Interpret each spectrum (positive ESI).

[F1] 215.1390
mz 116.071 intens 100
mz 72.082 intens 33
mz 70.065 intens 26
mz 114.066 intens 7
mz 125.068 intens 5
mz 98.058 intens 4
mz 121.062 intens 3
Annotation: [M+H]+ of C10H18N2O3; probably Valylproline, CC(C)C(N)C(=O)N1CCCC1C(=O)O or a near isomer. Likely class: Carboxylic acids and derivatives. Estimated probability 0.75. Observed at 0.5 min.
Ranked candidates for C10H18N2O3 [M+H]+: Valylproline, CC(C)C(N)C(=O)N1CCCC1C(=O)O (0.75); not listed (0.25)
Peaks: 116.071 C5H10NO2+; 72.082 C4H10N+; 70.065 C4H8N+

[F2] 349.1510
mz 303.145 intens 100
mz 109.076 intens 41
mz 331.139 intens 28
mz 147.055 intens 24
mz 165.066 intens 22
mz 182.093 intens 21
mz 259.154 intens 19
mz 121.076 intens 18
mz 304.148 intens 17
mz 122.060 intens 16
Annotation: Likely formula C16H20N4O5 ([M+H]+, ion C16H21N4O5+). Estimated probability 0.84. Observed at 0.6 min.
Peaks: 331.139 C16H19N4O4+; 303.145 C15H19N4O3+; 259.154 C14H19N4O+; 182.093 C8H12N3O2+; 165.066 C8H9N2O2+; 147.055 C8H7N2O+; 122.060 C7H8NO+; 121.076 C7H9N2+; 109.076 C6H9N2+

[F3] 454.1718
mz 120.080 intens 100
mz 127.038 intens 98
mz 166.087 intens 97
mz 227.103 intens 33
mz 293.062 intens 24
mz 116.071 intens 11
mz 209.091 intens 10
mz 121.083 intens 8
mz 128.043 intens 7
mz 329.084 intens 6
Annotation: Low-mass fragments fit 120.080 C8H10N+, 116.071 C5H10NO2+. Commonly read as 120.080 (phenylalanine immonium), though other structures fit. No confident formula. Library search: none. Observed at 0.6 min.

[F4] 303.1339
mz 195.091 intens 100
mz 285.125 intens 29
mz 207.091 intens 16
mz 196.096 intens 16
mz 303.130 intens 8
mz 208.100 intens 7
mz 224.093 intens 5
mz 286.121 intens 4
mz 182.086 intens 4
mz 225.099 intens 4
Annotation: Tentatively Aspergillspin B, OCC(O)C(O)CC(O)c1nccc2c1[nH]c1ccccc12 (C16H18N2O4, [M+H]+). Likely class: Harmala alkaloids. Estimated probability 0.63. Observed at 2.8 min.
Ranked candidates for C16H18N2O4 [M+H]+: Aspergillspin B, OCC(O)C(O)CC(O)c1nccc2c1[nH]c1ccccc12 (0.63); not listed (0.37)
Peaks: 303.130 precursor; 207.091 C14H11N2+; 195.091 C13H11N2+

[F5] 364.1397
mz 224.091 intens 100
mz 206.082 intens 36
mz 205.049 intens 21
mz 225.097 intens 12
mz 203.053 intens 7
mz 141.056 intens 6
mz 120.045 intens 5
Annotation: Ion formula probably C18H22NO7+. Estimated probability 0.73. Observed at 3.0 min.
Peaks: 224.091 C11H14NO4+; 206.082 C11H12NO3+; 205.049 C11H9O4+

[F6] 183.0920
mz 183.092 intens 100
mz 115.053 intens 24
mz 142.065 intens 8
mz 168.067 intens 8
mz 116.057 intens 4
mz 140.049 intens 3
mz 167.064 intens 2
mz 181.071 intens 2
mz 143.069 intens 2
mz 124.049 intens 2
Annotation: Ion formula probably C12H11N2+. The call may need more than this one scan. Observed at 3.4 min.

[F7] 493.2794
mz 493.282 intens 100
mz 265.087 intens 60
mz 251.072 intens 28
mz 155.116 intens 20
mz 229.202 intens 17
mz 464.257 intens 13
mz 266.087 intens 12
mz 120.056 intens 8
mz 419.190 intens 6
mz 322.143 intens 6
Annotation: [M+H]+ of C28H36N4O4; a weak lead is O=C1C2c3cc(ccc3OC2c2ccc(O)cc2)C2CC(O)=NCCCN1CCCCNCCCN2 or something close to it. Estimated probability 0.51. Observed at 3.4 min.
Ranked candidates for C28H36N4O4 [M+H]+: O=C1C2c3cc(ccc3OC2c2ccc(O)cc2)C2CC(O)=NCCCN1CCCCNCCCN2 (0.35); O=C1CC2NCCCNCCCCN(CCCN1)C(=O)C=Cc1ccc(O)c(c1)Oc1ccc2cc1 (0.12); O=C1CC2NCCCNCCCCN(CCCN1)C(=O)C1c3c(cccc32)OC1c1ccc(O)cc1 (0.11); O=C1CC2NCCCCNCCCN(CCCN1)C(=O)C1c3cc2ccc3OC1c1ccc(O)cc1 (0.06); not listed (0.36)
Peaks: 493.282 precursor; 322.143 C20H20NO3+; 265.087 C17H13O3+; 229.202 C11H25N4O+; 120.056 C6H6N3+

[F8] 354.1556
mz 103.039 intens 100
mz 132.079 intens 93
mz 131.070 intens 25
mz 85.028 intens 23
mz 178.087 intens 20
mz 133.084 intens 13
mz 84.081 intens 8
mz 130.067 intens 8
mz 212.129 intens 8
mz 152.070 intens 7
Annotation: Low-mass fragments fit 152.070 C8H10NO2+, 103.039 C4H7O3+, 85.028 C4H5O2+, 84.081 C5H10N+. No confident formula. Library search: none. Observed at 3.5 min.

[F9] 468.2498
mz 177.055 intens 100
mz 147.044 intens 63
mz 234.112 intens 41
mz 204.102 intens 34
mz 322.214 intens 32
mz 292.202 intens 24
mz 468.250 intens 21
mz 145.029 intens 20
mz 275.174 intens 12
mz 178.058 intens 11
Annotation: [M+H]+ of C26H33N3O5; a weak lead is COc1cc(C=CC(=O)NCCCCN(CCCN)C(=O)C=Cc2ccc(O)cc2)ccc1O or something close to it. Likely class: Cinnamic acids and derivatives. Estimated probability 0.53. Observed at 3.9 min.
Ranked candidates for C26H33N3O5 [M+H]+: COc1cc(C=CC(=O)NCCCCN(CCCN)C(=O)C=Cc2ccc(O)cc2)ccc1O (0.12); COc1cc(C=CC(=O)NCCCCNCCCNC(=O)C=Cc2ccc(O)cc2)ccc1O (0.11); COc1cc(C=CC(=O)N(CCCCN)CCCNC(=O)C=Cc2ccc(O)cc2)ccc1O (0.10); COc1cc(C=CC(=O)NCCCNCCCCNC(=O)C=Cc2ccc(O)cc2)ccc1O (0.05); not listed (0.62)
Peaks: 468.250 precursor; 322.214 C19H30O4+•; 292.202 C16H26N3O2+; 234.112 C13H16NO3+; 204.102 C12H14NO2+; 177.055 C10H9O3+; 147.044 C9H7O2+; 145.029 C9H5O2+

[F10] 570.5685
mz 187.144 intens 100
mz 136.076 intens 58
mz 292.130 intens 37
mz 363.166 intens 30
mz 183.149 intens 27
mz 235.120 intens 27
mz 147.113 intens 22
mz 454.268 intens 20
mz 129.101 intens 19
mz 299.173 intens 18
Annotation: Low-mass fragments fit 147.113 C6H15N2O2+, 136.076 C8H10NO+. Commonly read as 136.076 (tyrosine immonium), though other structures fit. No confident formula. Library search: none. Observed at 3.9 min.

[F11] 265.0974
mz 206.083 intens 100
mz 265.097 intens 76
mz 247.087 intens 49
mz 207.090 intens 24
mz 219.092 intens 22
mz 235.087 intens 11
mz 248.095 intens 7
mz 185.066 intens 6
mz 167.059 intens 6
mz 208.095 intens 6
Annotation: [M+H]+ of C16H12N2O2, probably Perlolyrine, OCc1ccc(-c2nccc3c2[nH]c2ccccc23)o1. Estimated probability 0.74. Observed at 4.0 min.
Ranked candidates for C16H12N2O2 [M+H]+: Perlolyrine, OCc1ccc(-c2nccc3c2[nH]c2ccccc23)o1 (0.74); not listed (0.26)
Peaks: 265.097 precursor; 247.087 C16H11N2O+; 235.087 C15H11N2O+; 219.092 C15H11N2+; 206.083 C14H10N2+•

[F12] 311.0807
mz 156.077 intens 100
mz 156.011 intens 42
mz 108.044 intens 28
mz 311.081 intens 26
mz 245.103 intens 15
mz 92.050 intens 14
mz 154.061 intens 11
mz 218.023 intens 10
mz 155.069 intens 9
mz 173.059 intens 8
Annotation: [M+H]+ of C12H14N4O4S, probably Sulfadimethoxine, COc1cc(NS(=O)(=O)c2ccc(N)cc2)nc(OC)n1. Likely class: Benzene and substituted derivatives. Estimated probability 0.79. Observed at 4.3 min.
Ranked candidates for C12H14N4O4S [M+H]+: Sulfadimethoxine, COc1cc(NS(=O)(=O)c2ccc(N)cc2)nc(OC)n1 (0.79); sulphamoprine, COc1cc(OC)nc(NS(=O)(=O)c2ccc(N)cc2)n1 (0.09); Sulfadoxine, COc1ncnc(NS(=O)(=O)c2ccc(N)cc2)c1OC (0.05); not listed (0.07)
Peaks: 311.081 precursor; 245.103 C12H13N4O2+; 218.023 C6H8N3O4S+ (*S(=O)(=O)Nc1cc(OC)nc(OC)n1); 156.077 C6H10N3O2+ (*Nc1cc(OC)nc(OC)n1); 156.011 C6H6NO2S+ (*S(=O)(=O)c1ccc(N)cc1); 154.061 C6H8N3O2+ (*Nc1cc(OC)nc(OC)n1); 108.044 C6H6NO+; 92.050 C6H6N+ (*c1ccc(N)cc1)

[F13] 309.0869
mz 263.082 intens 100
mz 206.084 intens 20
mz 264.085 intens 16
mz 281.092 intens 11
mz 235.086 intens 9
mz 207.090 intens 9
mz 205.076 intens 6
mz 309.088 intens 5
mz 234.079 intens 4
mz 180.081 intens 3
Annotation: [M+H]+ of C17H12N2O4, probably Flazin, O=C(O)c1cc2c([nH]c3ccccc32)c(-c2ccc(CO)o2)n1. Likely class: Harmala alkaloids. Estimated probability 0.81. Observed at 4.6 min.
Ranked candidates for C17H12N2O4 [M+H]+: Flazin, O=C(O)c1cc2c([nH]c3ccccc32)c(-c2ccc(CO)o2)n1 (0.81); not listed (0.19)
Peaks: 309.088 precursor; 281.092 C16H13N2O3+; 263.082 C16H11N2O2+; 235.086 C15H11N2O+; 206.084 C14H10N2+•; 205.076 C14H9N2+

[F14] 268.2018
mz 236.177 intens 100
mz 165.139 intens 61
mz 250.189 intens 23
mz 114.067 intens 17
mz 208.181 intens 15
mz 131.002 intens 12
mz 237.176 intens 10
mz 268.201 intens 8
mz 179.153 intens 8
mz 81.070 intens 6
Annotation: Likely formula C14H25N3O2 ([M+H]+, ion C14H26N3O2+). Estimated probability 0.81. Observed at 4.8 min.
Peaks: 268.201 precursor; 236.177 C13H22N3O+; 208.181 C12H22N3+; 165.139 C10H17N2+; 81.070 C6H9+

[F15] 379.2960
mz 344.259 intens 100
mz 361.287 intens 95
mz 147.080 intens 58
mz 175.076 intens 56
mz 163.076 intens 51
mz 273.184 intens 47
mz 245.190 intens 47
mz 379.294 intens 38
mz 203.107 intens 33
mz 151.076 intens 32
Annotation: Ion formula probably C22H39N2O3+. Estimated probability 0.54. Observed at 5.4 min.
Peaks: 379.294 precursor; 344.259 C22H34NO2+; 245.190 C17H25O+; 203.107 C13H15O2+; 175.076 C11H11O2+; 163.076 C10H11O2+; 151.076 C9H11O2+; 147.080 C10H11O+

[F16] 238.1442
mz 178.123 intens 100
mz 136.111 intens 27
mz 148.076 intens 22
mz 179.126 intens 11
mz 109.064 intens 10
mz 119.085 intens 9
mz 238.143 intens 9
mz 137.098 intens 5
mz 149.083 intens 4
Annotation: Likely formula C13H19NO3 ([M+H]+, ion C13H20NO3+). Estimated probability 0.85. Observed at 5.4 min.
Peaks: 238.143 precursor; 178.123 C11H16NO+; 148.076 C9H10NO+; 136.111 C9H14N+; 119.085 C9H11+; 109.064 C7H9O+

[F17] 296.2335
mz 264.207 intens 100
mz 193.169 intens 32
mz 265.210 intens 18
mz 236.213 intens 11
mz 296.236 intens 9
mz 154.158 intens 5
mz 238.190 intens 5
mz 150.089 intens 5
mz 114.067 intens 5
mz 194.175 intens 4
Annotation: Losses from the precursor: CH4O to 264.207. Ranked ion formulas (unconfirmed): C16H30N3O2+, score 0.76. The first would be C16H29N3O2 as [M+H]+. Under C16H30N3O2+: fragment formulas: 264.207 C15H26N3O+, 238.190 C13H24N3O+, 193.169 C12H21N2+, 154.158 C10H20N+, 114.067 C4H8N3O+. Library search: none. Observed at 5.7 min.

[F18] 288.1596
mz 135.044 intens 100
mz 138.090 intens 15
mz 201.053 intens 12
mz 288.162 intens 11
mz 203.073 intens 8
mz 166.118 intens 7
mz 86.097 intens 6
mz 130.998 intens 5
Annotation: [M+H]+ of C17H21NO3, probably Piperanine, O=C(C=CCCc1ccc2c(c1)OCO2)N1CCCCC1. Likely class: Benzodioxoles. Estimated probability 0.81. Observed at 5.9 min.
Ranked candidates for C17H21NO3 [M+H]+: Piperanine, O=C(C=CCCc1ccc2c(c1)OCO2)N1CCCCC1 (0.81); not listed (0.19)
Peaks: 288.162 precursor; 138.090 C8H12NO+ (*C=CC(=O)N1CCCCC1); 135.044 C8H7O2+ methylenedioxybenzyl or methoxybenzoyl; 86.097 C5H12N+ (*N1CCCCC1)

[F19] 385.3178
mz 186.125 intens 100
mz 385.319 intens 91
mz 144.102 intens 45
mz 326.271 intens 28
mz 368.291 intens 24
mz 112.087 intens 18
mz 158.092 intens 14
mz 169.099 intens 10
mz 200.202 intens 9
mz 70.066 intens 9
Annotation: [M+H]+ of C20H40N4O3; probably Ethyl lauroyl arginate, CCCCCCCCCCCC(=O)NC(CCCN=C(N)N)C(=O)OCC or a near isomer. Likely class: Carboxylic acids and derivatives. Estimated probability 0.79. Observed at 6.2 min.
Ranked candidates for C20H40N4O3 [M+H]+: Ethyl lauroyl arginate, CCCCCCCCCCCC(=O)NC(CCCN=C(N)N)C(=O)OCC (0.79); not listed (0.21)
Peaks: 385.319 precursor; 368.291 C20H38N3O3+; 158.092 C6H12N3O2+; 144.102 C7H14NO2+; 112.087 C5H10N3+; 70.066 C4H8N+

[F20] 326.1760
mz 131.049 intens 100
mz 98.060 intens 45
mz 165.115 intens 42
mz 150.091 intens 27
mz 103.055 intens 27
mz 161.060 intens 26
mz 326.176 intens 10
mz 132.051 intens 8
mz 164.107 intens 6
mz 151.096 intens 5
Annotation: Tentatively O=C(C=CC=CCCC=Cc1ccc2c(c1)OCO2)N1CCCC1 (C20H23NO3, [M+H]+). Likely class: Benzodioxoles. Estimated probability 0.70. Observed at 6.6 min.
Ranked candidates for C20H23NO3 [M+H]+: O=C(C=CC=CCCC=Cc1ccc2c(c1)OCO2)N1CCCC1 (0.70); not listed (0.30)
Peaks: 326.176 precursor; 165.115 C10H15NO+•; 164.107 C10H14NO+; 161.060 C10H9O2+; 150.091 C9H12NO+; 131.049 C9H7O+; 103.055 C8H7+; 98.060 C5H8NO+

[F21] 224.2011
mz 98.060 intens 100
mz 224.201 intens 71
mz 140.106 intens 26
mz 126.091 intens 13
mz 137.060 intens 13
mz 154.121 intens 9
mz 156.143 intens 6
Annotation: Likely the lipid FA 10:2 amide of isobutylamine (C14H25NO, [M+H]+). A better scan would help confirm this. Estimated probability 0.70. Observed at 6.7 min.
Peaks: 224.201 precursor; 140.106 C8H14NO+; 126.091 C7H12NO+; 98.060 C5H8NO+

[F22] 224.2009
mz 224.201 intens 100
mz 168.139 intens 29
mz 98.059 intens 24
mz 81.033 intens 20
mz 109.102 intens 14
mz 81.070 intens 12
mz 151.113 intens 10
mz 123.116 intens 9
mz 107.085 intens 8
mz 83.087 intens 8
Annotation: Likely the lipid FA 10:2 amide of isobutylamine (C14H25NO, [M+H]+). Estimated probability 0.76. Observed at 6.8 min.
Peaks: 224.201 precursor; 123.116 C9H15+; 109.102 C8H13+; 107.085 C8H11+; 98.059 C5H8NO+; 81.070 C6H9+; 81.033 C5H5O+

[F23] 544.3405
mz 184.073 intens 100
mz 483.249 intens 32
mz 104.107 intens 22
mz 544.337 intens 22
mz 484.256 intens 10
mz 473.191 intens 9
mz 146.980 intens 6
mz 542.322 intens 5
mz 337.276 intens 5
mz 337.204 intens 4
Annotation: Tentatively the lipid LPC 20:4 (C28H50NO7P, [M+H]+). Estimated probability 0.61. Observed at 6.9 min.
Peaks: 544.337 precursor; 184.073 C5H15NO4P+; 104.107 C5H14NO+

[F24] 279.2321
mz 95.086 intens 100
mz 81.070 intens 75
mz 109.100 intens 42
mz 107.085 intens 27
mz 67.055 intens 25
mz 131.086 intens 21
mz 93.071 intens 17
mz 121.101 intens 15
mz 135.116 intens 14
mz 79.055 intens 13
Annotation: Composition C18H31O2+; not identified further. A better scan would help confirm this. Estimated probability 0.98. Observed at 7.1 min.
Peaks: 131.086 C10H11+; 121.101 C9H13+; 109.100 C8H13+; 107.085 C8H11+; 95.086 C7H11+; 81.070 C6H9+; 79.055 C6H7+

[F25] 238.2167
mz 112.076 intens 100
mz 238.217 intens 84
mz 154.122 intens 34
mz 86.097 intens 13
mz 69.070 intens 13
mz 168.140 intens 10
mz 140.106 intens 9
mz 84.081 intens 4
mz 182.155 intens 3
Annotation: Tentatively the lipid FA 10:1 amide of piperidine (C15H27NO, [M+H]+). Estimated probability 0.72. Observed at 7.3 min.
Peaks: 238.217 precursor; 154.122 C9H16NO+; 112.076 C6H10NO+; 86.097 C5H12N+; 84.081 C5H10N+; 69.070 C5H9+

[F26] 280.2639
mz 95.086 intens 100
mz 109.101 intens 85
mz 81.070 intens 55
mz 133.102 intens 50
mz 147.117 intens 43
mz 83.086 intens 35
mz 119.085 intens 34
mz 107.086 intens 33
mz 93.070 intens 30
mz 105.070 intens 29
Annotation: Tentatively the lipid FA 18:2 amide (C18H33NO, [M+H]+). Estimated probability 0.65. Observed at 8.0 min.
Peaks: 147.117 C11H15+; 133.102 C10H13+; 119.085 C9H11+; 109.101 C8H13+; 107.086 C8H11+; 105.070 C8H9+; 95.086 C7H11+; 93.070 C7H9+; 83.086 C6H11+; 81.070 C6H9+

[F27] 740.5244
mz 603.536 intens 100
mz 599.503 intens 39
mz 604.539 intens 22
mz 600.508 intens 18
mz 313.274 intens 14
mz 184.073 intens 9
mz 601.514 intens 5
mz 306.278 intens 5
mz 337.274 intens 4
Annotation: Ion formula probably C41H75NO8P+. Likely class: Glycerophospholipids. Estimated probability 0.84. Observed at 8.3 min.
Peaks: 603.536 C39H71O4+; 599.503 C39H67O4+; 337.274 C21H37O3+; 313.274 C19H37O3+; 306.278 C20H36NO+; 184.073 C5H15NO4P+

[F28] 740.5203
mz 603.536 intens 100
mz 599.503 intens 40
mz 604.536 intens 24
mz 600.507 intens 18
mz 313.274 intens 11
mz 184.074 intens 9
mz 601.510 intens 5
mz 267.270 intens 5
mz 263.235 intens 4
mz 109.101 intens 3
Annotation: Ion formula probably C41H75NO8P+. Likely class: Glycerophospholipids. Estimated probability 0.84. Observed at 8.4 min.
Peaks: 603.536 C39H71O4+; 599.503 C39H67O4+; 313.274 C19H37O3+

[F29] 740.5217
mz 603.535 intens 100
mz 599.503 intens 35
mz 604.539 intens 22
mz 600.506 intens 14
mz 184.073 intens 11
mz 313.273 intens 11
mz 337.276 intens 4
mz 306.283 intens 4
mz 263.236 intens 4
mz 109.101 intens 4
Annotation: Ion formula probably C41H75NO8P+. Likely class: Glycerophospholipids. Estimated probability 0.84. Observed at 8.4 min.
Peaks: 603.535 C39H71O4+; 599.503 C39H67O4+; 313.273 C19H37O3+; 184.073 C5H15NO4P+

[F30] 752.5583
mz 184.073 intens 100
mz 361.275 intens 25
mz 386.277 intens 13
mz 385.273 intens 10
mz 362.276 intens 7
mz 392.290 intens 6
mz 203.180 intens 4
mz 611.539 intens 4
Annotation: Composition C43H79NO7P+; not identified further. Likely class: Glycerophospholipids. A better scan would help confirm this. Estimated probability 0.94. Observed at 8.7 min.
Peaks: 385.273 C25H37O3+; 361.275 C23H37O3+; 184.073 C5H15NO4P+

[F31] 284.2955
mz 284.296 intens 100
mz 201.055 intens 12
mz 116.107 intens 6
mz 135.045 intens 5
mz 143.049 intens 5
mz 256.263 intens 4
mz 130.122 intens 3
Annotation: Ion formula probably C18H38NO+. Observed at 8.8 min.

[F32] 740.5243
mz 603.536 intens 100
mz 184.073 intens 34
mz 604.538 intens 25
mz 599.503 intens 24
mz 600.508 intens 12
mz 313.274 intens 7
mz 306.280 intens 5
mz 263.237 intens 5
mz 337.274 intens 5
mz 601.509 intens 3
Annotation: Ion formula probably C41H75NO8P+. Likely class: Glycerophospholipids. Estimated probability 0.84. Observed at 9.0 min.
Peaks: 603.536 C39H71O4+; 599.503 C39H67O4+; 337.274 C21H37O3+; 313.274 C19H37O3+; 306.280 C20H36NO+; 263.237 C18H31O+; 184.073 C5H15NO4P+

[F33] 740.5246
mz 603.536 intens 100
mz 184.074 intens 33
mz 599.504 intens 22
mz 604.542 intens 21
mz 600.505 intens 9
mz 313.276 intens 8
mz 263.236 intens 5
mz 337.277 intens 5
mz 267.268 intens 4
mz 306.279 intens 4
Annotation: Ion formula probably C41H75NO8P+. Likely class: Glycerophospholipids. Estimated probability 0.84. Observed at 9.0 min.
Peaks: 603.536 C39H71O4+; 599.504 C39H67O4+; 263.236 C18H31O+; 184.074 C5H15NO4P+

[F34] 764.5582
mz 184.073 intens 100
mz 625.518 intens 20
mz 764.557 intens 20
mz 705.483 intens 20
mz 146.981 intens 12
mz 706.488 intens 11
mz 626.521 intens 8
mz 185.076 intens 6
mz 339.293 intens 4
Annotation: Ion formula probably C42H80NNaO7P+. Estimated probability 0.64. Observed at 9.4 min.
Peaks: 764.557 precursor; 706.488 C39H72NaO7P+•; 705.483 C39H71NaO7P+; 146.981 C2H5NaO4P+

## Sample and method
Source given for the study: food metagenome
Acquired on: maXis
Sample: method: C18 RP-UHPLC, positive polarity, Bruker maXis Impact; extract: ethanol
Study: GFOP - Food - Plate5 meat
